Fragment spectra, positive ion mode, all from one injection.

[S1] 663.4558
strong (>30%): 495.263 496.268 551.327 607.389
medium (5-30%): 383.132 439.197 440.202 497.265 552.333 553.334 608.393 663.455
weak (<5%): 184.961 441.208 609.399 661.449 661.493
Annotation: Best ion formula, uncertain: C42H64O4P+. This ion alone may not settle the call. Eluted at 8.5 min.

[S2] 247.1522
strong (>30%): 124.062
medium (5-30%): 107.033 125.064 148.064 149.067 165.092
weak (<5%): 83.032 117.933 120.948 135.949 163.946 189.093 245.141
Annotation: By mass alone: 107.033 C3H7O4+. Eluted at 9.3 min.

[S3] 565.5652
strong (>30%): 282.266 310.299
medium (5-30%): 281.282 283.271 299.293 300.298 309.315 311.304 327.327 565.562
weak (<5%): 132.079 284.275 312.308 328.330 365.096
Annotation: Ranked ion formulas (unconfirmed): C36H73N2O2+ (score 0.32, explains 54%). Eluted at 7.3 min.

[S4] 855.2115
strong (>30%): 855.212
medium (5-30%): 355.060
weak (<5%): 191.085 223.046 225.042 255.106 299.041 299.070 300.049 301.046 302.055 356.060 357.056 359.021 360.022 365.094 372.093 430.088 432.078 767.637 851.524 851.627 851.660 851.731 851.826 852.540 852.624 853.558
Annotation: Best ion formula, uncertain: C42H40NaO18+. Estimated probability 0.83. Eluted at 7.7 min.
Assigned peaks: 855.212 C42H40NaO18+ (precursor); 359.021 C11H12NaO12+; 302.055 C17H11NaO4+•; 301.046 C17H10NaO4+; 300.049 C12H12O9+•; 299.070 C20H11O3+; 299.041 C12H11O9+; 255.106 C9H19O8+; 191.085 C15H11+

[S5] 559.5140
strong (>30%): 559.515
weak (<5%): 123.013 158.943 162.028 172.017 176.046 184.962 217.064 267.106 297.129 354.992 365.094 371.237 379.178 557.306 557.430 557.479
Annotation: Likely inorganic or metal-containing ion. A better scan would help confirm this. Estimated probability 0.75. Eluted at 8.6 min.

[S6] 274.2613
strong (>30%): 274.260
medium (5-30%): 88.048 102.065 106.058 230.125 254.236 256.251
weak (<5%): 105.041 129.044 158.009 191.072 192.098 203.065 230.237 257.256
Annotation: Losses from the precursor: H2O to 256.251. Eluted at 8.2 min.

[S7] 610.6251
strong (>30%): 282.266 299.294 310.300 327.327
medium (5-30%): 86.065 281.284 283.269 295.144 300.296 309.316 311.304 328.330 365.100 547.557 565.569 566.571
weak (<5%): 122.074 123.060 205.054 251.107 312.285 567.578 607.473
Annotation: Ranked ion formulas (unconfirmed): C38H80N3O2+ (score 0.48, explains 67%). Eluted at 7.4 min.

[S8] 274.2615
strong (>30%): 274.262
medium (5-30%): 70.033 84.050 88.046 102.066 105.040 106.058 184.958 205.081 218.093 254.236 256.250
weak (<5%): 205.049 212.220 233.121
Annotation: Losses from the precursor: H2O to 256.250. By mass alone: 102.066 C3H8N3O+. Eluted at 8.7 min.

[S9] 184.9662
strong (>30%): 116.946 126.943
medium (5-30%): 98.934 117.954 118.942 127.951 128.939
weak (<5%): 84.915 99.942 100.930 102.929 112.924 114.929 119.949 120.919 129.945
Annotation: Likely inorganic or metal-containing ion. Estimated probability 0.80. Eluted at 9.4 min.

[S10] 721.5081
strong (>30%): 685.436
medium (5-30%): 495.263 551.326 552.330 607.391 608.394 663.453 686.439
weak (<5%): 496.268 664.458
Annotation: Best ion formula, uncertain: C44H70N2O4P+. This ion alone may not settle the call. Some main peaks are unassigned, so the spectrum may be mixed. Eluted at 8.5 min.

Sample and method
Source: Tricholoma pardinum
Acquired on: impact HD
Extract: methanol
Material: mushroom fruiting body tissue
Setting: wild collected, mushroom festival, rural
Study: Mount Pisgah Mushrooms 2019 Samples
Repository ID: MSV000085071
